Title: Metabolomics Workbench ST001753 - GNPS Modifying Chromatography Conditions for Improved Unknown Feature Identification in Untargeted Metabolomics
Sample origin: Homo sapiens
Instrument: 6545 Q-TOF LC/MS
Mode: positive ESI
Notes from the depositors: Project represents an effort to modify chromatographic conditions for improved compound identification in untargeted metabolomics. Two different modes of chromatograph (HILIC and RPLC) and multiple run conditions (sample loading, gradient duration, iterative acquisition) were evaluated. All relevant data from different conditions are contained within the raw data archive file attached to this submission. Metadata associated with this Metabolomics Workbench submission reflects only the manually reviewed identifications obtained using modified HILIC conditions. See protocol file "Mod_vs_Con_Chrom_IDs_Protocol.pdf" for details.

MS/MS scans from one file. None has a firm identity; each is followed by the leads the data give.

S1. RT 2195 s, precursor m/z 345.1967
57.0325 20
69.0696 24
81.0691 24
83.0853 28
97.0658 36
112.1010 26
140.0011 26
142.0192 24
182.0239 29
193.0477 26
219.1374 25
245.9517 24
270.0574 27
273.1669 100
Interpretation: By mass alone: 97.0658 C6H9O+, 83.0853 C6H11+, 69.0696 C5H9+, 57.0325 C3H5O+. No confident formula. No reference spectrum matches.

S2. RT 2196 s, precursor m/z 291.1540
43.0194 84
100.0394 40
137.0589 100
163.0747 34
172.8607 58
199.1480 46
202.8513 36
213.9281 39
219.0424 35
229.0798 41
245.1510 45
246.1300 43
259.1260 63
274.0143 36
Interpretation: Neutral losses: CH4O to 259.1260. By mass alone: 100.0394 C4H6NO2+. No confident formula. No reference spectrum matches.

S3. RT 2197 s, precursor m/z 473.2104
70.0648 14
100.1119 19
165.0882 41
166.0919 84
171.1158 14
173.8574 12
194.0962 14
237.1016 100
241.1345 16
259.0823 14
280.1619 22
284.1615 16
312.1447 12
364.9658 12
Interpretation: By mass alone: 100.1119 C6H14N+, 70.0648 C4H8N+. No confident formula. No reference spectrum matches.

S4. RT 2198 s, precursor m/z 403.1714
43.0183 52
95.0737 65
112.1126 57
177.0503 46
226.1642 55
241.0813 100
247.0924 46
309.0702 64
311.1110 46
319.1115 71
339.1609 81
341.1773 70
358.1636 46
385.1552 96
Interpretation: By mass alone: 112.1126 C7H14N+, 43.0183 C2H3O+. No confident formula. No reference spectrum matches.

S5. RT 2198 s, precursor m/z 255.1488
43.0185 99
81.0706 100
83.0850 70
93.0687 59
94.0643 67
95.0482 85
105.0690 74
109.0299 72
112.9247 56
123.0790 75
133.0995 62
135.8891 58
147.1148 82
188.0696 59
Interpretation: Candidate ion formulas, none certain: C16H19N2O+ (score 0.53, explains 52%). Top candidate: [M+H]+ of C16H18N2O. If C16H19N2O+: assigned ions: 105.0690 C8H9+, 95.0482 C6H7O+, 94.0643 C6H8N+, 93.0687 C7H9+, 83.0850 C6H11+, 81.0706 C6H9+, 43.0185 C2H3O+. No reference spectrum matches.

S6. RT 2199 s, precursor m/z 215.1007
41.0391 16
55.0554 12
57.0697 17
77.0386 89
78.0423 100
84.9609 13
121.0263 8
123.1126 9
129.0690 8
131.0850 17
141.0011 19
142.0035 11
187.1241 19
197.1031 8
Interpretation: By mass alone: 77.0386 C6H5+, 57.0697 C4H9+, 41.0391 C3H5+. No confident formula. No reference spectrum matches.

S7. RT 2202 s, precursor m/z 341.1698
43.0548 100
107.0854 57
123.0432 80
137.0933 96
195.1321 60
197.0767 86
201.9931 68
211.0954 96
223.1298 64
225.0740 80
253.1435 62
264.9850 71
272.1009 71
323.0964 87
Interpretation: By mass alone: 107.0854 C8H11+, 43.0548 C3H7+. No confident formula. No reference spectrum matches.

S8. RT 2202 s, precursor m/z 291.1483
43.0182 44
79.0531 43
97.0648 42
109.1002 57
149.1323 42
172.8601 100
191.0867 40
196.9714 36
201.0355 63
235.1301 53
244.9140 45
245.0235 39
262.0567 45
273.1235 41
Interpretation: By mass alone: 149.1323 C11H17+, 43.0182 C2H3O+. No confident formula. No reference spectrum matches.

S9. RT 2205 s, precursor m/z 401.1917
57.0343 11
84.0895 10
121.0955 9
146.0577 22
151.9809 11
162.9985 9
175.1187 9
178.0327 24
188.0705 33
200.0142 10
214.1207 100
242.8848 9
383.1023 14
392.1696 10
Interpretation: By mass alone: 57.0343 C3H5O+. No confident formula. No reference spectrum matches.

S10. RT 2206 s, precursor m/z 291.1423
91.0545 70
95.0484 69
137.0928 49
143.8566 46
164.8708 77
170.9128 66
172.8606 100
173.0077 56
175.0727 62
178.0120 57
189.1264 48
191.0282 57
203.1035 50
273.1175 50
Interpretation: By mass alone: 91.0545 C7H7+. Commonly read as 91.0545 (benzyl or tropylium), though other structures fit. No confident formula. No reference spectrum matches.

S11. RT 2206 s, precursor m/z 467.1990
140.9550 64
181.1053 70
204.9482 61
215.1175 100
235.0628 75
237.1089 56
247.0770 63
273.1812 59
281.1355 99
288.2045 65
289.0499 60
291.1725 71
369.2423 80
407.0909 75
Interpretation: No confident formula. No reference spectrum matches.

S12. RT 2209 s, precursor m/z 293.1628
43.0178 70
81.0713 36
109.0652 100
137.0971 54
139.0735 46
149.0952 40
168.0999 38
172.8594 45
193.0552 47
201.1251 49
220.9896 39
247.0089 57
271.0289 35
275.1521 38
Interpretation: Neutral losses: H2O to 275.1521. By mass alone: 137.0971 C9H13O+, 109.0652 C7H9O+, 43.0178 C2H3O+. No confident formula. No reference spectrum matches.

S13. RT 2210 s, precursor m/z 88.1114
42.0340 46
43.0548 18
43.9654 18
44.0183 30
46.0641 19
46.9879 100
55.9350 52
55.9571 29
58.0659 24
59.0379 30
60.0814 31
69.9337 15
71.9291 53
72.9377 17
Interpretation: Ion formula probably C5H14N+. This spectrum alone may not be enough to confirm it. Some main peaks are unassigned, so the spectrum may be mixed.

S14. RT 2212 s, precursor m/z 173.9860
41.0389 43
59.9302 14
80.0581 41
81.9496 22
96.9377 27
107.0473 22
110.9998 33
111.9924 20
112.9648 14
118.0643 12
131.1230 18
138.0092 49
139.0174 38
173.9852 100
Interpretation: Neutral losses: HCl to 138.0092. No confident formula. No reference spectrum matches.

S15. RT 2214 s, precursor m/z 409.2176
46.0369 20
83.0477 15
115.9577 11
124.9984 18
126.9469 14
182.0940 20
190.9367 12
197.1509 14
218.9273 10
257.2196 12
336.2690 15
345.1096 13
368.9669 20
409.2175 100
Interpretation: No confident formula. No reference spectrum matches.

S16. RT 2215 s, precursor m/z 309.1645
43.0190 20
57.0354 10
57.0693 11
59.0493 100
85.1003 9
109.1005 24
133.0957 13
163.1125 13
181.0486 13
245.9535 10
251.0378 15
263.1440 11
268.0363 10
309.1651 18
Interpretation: By mass alone: 163.1125 C11H15O+, 109.1005 C8H13+, 85.1003 C6H13+, 59.0493 C3H7O+, 57.0693 C4H9+, 43.0190 C2H3O+. Candidate ion formulas, none certain: C12H25N2O7+ (score 0.11, explains 46%). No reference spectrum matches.

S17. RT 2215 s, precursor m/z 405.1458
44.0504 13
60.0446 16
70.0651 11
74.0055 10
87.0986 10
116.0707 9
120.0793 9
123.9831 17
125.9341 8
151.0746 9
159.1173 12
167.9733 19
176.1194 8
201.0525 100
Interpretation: By mass alone: 159.1173 C12H15+, 116.0707 C5H10NO2+, 70.0651 C4H8N+, 60.0446 C2H6NO+, 44.0504 C2H6N+. No confident formula. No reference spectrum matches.

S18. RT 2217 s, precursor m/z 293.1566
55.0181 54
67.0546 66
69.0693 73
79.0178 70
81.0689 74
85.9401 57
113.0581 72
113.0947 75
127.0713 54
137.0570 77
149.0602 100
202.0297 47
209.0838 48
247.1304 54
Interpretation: By mass alone: 79.0178 C5H3O+, 69.0693 C5H9+, 67.0546 C5H7+, 55.0181 C3H3O+. No confident formula. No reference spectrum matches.

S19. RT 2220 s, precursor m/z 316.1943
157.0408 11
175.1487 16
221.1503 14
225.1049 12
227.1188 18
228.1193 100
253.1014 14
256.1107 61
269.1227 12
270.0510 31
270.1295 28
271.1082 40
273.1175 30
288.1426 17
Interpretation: No confident formula. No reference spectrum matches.

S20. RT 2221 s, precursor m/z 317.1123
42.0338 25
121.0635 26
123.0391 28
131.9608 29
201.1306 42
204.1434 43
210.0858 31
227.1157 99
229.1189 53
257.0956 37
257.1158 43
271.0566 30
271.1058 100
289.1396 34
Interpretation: Neutral losses: CH2O2 to 271.1058. By mass alone: 42.0338 C2H4N+. No confident formula. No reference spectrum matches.

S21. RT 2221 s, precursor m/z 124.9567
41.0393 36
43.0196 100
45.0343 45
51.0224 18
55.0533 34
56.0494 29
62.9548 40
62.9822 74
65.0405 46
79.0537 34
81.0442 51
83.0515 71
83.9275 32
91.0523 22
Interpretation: Possibly a dimer of the ion at 62.9822. No confident formula. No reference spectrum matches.

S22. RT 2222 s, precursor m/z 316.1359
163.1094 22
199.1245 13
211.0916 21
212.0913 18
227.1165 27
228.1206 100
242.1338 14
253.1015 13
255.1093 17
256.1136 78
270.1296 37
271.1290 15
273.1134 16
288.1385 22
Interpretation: Neutral losses: CH2O2 to 270.1296, C2H4O2 to 256.1136, C2H2O3 to 242.1338. No confident formula. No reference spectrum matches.

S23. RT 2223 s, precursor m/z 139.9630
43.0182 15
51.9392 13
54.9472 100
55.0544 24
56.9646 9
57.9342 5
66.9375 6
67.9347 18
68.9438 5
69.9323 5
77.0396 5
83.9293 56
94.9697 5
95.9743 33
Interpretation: Reads as inorganic or metal-containing ion. Confidence 0.80.

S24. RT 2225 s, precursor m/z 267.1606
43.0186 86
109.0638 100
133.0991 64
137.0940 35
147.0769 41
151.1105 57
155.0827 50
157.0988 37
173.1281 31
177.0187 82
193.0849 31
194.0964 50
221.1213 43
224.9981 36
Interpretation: Ion formula probably C15H23O4+. Some main peaks are unassigned, so the spectrum may be mixed.

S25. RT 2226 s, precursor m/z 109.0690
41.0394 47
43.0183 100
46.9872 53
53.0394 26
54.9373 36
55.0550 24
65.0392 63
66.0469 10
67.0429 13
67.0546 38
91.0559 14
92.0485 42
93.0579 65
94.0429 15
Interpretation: No confident formula. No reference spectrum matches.

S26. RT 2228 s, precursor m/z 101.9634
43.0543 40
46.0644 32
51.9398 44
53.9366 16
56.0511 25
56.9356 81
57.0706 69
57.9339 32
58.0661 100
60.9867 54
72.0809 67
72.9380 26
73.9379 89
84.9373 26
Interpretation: Reads as inorganic or metal-containing ion. Confidence 0.80.

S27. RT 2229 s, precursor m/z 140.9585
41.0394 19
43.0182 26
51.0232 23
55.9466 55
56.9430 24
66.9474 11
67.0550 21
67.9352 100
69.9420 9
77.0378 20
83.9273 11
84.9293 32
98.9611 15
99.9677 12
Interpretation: No confident formula. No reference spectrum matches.

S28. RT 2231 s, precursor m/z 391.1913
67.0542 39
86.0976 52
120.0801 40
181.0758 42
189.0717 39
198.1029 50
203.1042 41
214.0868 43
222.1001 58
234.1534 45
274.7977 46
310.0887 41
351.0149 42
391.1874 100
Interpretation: By mass alone: 120.0801 C8H10N+, 67.0542 C5H7+. Commonly read as 120.0801 (phenylalanine immonium), though other structures fit. No confident formula. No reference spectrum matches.

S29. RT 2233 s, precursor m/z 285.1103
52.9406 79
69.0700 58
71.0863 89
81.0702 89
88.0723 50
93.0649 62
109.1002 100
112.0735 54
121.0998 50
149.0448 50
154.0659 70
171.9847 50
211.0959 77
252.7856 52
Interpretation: By mass alone: 81.0702 C6H9+, 71.0863 C5H11+, 69.0700 C5H9+. No confident formula. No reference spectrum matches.
